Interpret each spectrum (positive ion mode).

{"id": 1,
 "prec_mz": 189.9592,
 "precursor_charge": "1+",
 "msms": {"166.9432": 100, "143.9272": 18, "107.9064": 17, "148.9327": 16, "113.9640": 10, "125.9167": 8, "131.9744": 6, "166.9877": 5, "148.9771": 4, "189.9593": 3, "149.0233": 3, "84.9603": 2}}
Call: Likely inorganic or metal-containing ion. Confidence 0.80. Retention time: 15.3 min.

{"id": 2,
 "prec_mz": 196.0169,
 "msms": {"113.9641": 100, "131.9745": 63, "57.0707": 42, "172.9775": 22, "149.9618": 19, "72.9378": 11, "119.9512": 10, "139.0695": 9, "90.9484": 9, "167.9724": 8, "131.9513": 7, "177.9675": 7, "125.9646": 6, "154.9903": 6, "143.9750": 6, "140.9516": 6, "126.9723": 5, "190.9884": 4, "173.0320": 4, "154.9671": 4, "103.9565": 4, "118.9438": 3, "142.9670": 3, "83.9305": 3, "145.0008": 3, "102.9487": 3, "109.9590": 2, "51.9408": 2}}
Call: Likely inorganic or metal-containing ion. Confidence 0.80. Retention time: 16.1 min.

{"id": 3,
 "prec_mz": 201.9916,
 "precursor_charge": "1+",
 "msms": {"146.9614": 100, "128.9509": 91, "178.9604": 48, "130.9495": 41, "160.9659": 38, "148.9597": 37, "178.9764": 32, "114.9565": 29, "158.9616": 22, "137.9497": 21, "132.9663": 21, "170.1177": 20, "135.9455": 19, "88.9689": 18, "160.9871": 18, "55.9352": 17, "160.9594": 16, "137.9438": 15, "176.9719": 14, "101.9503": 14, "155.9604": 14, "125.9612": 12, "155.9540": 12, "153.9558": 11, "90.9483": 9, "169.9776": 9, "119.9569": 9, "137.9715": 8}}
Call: Likely inorganic or metal-containing ion. Confidence 0.65. Retention time: 14.8 min.

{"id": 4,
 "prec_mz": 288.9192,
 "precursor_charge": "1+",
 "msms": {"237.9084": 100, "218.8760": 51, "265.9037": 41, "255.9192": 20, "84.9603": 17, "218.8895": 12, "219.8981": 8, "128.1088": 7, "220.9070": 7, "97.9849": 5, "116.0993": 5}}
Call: Likely inorganic or metal-containing ion. Confidence 0.80. Retention time: 16.1 min.

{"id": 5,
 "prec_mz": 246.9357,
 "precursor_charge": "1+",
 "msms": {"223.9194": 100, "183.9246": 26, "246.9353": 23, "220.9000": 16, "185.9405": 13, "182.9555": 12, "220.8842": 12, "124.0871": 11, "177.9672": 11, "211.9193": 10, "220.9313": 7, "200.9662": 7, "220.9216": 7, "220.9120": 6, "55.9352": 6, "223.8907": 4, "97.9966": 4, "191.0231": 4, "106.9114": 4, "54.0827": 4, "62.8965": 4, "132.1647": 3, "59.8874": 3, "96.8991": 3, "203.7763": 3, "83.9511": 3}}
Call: Likely inorganic or metal-containing ion. Confidence 0.65. Retention time: 14.5 min.

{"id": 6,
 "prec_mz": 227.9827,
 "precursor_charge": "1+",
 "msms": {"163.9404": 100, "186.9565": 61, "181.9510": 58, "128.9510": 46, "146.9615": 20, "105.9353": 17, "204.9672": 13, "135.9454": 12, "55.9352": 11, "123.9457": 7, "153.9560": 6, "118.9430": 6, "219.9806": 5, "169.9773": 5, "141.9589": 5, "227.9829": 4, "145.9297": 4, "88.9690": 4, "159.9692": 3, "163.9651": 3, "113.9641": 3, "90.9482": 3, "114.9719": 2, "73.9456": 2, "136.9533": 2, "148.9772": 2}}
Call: Likely inorganic or metal-containing ion. Confidence 0.80. Retention time: 14.4 min.

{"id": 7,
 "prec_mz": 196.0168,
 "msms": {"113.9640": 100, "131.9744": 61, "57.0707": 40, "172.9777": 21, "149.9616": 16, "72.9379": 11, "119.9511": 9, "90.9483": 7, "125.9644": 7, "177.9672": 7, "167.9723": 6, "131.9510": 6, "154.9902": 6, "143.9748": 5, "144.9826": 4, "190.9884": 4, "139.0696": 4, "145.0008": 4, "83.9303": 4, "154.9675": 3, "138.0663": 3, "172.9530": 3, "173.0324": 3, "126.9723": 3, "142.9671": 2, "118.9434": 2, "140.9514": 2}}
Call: Likely inorganic or metal-containing ion. Confidence 0.80. Retention time: 16.9 min.

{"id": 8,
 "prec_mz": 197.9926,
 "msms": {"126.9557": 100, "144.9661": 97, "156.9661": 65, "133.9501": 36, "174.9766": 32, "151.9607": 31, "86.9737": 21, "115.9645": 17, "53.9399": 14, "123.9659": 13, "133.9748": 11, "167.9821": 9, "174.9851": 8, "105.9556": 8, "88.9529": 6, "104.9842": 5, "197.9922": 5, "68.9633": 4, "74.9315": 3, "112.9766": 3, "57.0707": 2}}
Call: Likely inorganic or metal-containing ion. Confidence 0.80. Retention time: 14.8 min.

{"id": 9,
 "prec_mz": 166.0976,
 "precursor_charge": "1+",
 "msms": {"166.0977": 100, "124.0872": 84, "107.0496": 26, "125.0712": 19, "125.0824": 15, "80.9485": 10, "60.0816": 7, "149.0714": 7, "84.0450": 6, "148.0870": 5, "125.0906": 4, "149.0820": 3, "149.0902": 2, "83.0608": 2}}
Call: C8H12N3O+; most likely C8H11N3O as [M+H]+. No structure assigned. Confidence 0.86. Retention time: 14.0 min.
Chance of each structure for C8H11N3O [M+H]+: 0.09 N-(2,5-dimethylpyrimidin-4-yl)acetamide, CC(=O)Nc1nc(C)ncc1C (in silico); 0.04 CC(=O)Nc1cnc(C)nc1C (in silico); 0.04 CC(=O)Nc1nc(C)cnc1C (in silico); 0.83 not listed
Assigned peaks: 84.0450 = C4H6NO+; 107.0496 = C7H7O+; 124.0872 = C6H10N3+; 125.0712 = C6H9N2O+; 148.0870 = C8H10N3+; 149.0714 = C8H9N2O+; 166.0977 = C8H12N3O+ precursor

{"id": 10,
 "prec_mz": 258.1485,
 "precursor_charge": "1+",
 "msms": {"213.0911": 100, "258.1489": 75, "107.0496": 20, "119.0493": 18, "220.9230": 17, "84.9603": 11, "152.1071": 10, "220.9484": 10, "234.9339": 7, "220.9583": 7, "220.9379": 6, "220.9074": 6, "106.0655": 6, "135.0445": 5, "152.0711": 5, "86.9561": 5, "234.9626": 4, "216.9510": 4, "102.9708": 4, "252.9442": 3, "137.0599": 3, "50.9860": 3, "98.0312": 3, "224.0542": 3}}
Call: Formula candidates: C16H20NO2+ (score 0.75, explains 50%). The first would be C16H19NO2 as [M+H]+. Assuming C16H20NO2+: fragment formulas: 213.0911 C14H13O2+, 152.1071 C9H14NO+, 152.0711 C8H10NO2+, 135.0445 C8H7O2+, 119.0493 C8H7O+, 107.0496 C7H7O+, 106.0655 C7H8N+. Mass differences fit C2H7N to 213.0911. Retention time: 14.2 min.

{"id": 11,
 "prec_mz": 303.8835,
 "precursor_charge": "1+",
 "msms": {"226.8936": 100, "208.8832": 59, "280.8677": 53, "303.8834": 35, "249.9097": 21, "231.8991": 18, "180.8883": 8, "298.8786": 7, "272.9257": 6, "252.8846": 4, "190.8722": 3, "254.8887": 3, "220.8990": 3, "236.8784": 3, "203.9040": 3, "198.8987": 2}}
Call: Likely inorganic or metal-containing ion. Confidence 0.80. Retention time: 14.2 min.

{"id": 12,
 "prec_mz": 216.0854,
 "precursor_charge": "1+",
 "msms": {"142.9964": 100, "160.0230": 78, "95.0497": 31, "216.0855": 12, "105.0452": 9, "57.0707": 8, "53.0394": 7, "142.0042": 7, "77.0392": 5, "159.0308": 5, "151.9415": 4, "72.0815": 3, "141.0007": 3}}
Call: Mass differences fit C4H8 to 160.0230. Retention time: 15.8 min.

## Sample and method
Run type: blank
Method: laboratory 8
Study: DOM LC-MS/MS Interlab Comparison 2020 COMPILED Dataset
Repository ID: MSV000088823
